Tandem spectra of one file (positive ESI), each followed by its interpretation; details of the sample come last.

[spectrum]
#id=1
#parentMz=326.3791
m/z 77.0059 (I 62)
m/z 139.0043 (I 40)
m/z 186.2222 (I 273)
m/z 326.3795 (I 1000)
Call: Tentatively Didecyl-dimethylammonium, CCCCCCCCCC[N+](C)(C)CCCCCCCCCC or a related isomer (C22H48N, [M]+). (p = 0.67). RT = 437 s.
Possible structures for C22H48N [M]+ (probability): Didecyl-dimethylammonium, CCCCCCCCCC[N+](C)(C)CCCCCCCCCC 0.67; other 0.33
Peak assignments: 326.3795: C22H48N+ precursor; 186.2222: C12H28N+ (loss of C10H20)

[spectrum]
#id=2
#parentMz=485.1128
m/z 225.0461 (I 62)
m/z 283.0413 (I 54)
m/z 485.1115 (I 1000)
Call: Ion formula probably C23H21F3N2NaO3S+. Another ion of the same compound would help confirm this. (p = 0.88). RT = 464 s

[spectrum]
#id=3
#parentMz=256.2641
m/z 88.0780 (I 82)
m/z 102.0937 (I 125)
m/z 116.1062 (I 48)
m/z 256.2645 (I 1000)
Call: Composition C16H34NO+; not identified further. A better scan would help confirm this. RT = 467 s

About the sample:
Source: Acinonyx jubatus
Instrument: maXis
Extract: 50% methanol
Method: C18 UHPLC, maXis Q-TOF, positive mode
Treatment: beef-only diet
Material: feces
Project: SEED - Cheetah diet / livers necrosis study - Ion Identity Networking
Keywords: cheetah, liver, diet, food, fecal
